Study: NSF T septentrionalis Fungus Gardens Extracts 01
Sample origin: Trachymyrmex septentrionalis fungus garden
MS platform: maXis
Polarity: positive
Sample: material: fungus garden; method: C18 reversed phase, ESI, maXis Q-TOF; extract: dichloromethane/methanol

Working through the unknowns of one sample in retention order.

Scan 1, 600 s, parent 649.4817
647.457 (47), 633.453 (62, C41H61O5+ loss of CH4), 629.455 (68), 617.423 (41), 437.340 (55, C30H45O2+), 425.363 (54), 424.366 (228), 423.361 (999, C30H47O+), 407.367 (89, C30H47+), 405.350 (121, C30H45+), 227.127 (67, C12H19O4+), 218.165 (56), 211.092 (78), 189.162 (46)
Assignment: Best ion formula, uncertain: C42H65O5+. Confidence 0.86.

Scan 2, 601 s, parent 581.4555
581.456 (384, C38H61O4+ (precursor)), 425.372 (144), 424.367 (238), 423.361 (999, C30H47O+ loss of C8H14O3), 406.356 (50), 405.348 (68), 327.266 (66), 299.232 (74), 288.234 (56), 282.290 (47), 271.209 (54), 245.193 (46), 233.192 (78), 205.163 (51)
Assignment: Best ion formula, uncertain: C38H61O4+. This scan alone may not settle the call. Confidence 0.85.

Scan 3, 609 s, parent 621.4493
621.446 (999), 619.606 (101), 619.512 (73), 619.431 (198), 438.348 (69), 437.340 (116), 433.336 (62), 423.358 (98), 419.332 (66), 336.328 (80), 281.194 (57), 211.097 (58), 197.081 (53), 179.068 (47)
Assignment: Best ion formula, uncertain: C38H62NaO5+. Another ion of the same compound would help confirm this.

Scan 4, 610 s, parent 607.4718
421.342 (78), 406.355 (352), 405.352 (999, C30H45+), 283.244 (80), 281.227 (82, C21H29+), 269.221 (81), 267.212 (117), 243.210 (91, C18H27+), 241.199 (98), 225.167 (97), 211.149 (114), 201.164 (84, C15H21+), 189.164 (103, C14H21+), 187.147 (104)
Assignment: Best ion formula, uncertain: C40H63O4+. Confidence 0.89.

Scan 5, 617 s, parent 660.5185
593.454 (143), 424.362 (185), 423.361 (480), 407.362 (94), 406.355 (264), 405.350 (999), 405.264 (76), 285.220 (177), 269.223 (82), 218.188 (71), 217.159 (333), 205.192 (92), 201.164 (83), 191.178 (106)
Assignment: Likely formula C40H66O6 ([M+NH4]+, ion C40H70NO6+).

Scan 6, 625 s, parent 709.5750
707.529 (130), 706.520 (116), 692.487 (149), 691.484 (237), 594.415 (51), 579.353 (69), 565.346 (86), 440.367 (170), 439.356 (766, C30H47O2+), 437.339 (101), 425.376 (92, C30H49O+), 424.368 (247), 423.362 (999, C30H47O+), 405.368 (73)
Assignment: Best ion formula, uncertain: C46H77O5+. Confidence 0.59.

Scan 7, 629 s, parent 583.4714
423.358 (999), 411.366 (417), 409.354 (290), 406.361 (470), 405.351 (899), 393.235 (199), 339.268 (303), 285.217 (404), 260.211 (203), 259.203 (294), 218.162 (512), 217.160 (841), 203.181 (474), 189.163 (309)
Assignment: Ion formula C38H63O4+; adduct and structure open. This scan alone may not settle the call.

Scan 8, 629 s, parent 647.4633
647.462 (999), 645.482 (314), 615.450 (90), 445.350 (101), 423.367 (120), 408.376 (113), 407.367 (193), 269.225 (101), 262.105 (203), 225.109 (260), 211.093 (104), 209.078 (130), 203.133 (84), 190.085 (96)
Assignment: Best ion formula, uncertain: C40H64NaO5+. This scan alone may not settle the call.

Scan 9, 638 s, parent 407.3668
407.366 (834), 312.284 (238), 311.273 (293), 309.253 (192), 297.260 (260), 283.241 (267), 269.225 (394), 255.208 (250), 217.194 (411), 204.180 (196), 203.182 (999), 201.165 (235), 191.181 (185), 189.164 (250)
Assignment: Best ion formula, uncertain: C30H47+.

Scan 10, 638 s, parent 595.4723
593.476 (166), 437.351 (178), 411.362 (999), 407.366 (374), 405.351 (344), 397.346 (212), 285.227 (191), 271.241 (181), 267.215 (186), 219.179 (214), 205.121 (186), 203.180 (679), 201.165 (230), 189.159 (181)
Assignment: Best ion formula, uncertain: C39H63O4+. Much of the strong signal is not assigned to this ion.

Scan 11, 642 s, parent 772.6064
576.512 (207, C38H67NNaO+ loss of C7H16O6), 499.340 (223, C29H48NaO5+), 481.324 (158), 437.343 (172), 435.331 (171, C23H47O7+), 424.368 (278), 423.362 (525, C30H47O+), 407.363 (254), 405.358 (172, C23H49O5+), 311.262 (166), 231.177 (155), 229.198 (174), 211.134 (999, C12H19O3+), 198.115 (180)
Assignment: Best ion formula, uncertain: C45H83NNaO7+. Another ion of the same compound would help confirm this. Confidence 0.79.

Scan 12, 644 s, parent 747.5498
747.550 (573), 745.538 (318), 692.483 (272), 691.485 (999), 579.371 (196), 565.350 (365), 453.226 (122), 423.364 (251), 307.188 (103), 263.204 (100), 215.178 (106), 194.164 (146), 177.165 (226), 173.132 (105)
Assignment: Precursor loses C4H8 to 691.485.

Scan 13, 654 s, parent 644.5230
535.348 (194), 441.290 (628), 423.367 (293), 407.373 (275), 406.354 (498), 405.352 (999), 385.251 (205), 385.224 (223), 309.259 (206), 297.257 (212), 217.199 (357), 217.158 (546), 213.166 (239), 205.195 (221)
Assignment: Best ion formula, uncertain: C40H70NO5+.

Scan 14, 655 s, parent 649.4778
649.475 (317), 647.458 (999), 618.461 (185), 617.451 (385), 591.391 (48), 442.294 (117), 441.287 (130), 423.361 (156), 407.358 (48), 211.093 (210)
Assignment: Best ion formula, uncertain: C40H66NaO5+. Another ion of the same compound would help confirm this.

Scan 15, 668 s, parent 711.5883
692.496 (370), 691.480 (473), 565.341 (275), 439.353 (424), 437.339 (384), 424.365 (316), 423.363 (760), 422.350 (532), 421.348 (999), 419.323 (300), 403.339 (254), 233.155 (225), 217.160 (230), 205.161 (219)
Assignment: Best ion formula, uncertain: C46H79O5+. This scan alone may not settle the call. Much of the strong signal is not assigned to this ion.

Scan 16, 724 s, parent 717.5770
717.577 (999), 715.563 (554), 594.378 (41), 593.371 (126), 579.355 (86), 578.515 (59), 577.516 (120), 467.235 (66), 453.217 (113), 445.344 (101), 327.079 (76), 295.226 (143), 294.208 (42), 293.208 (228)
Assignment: Formula candidates: C43H77N2O6+ 0.12.
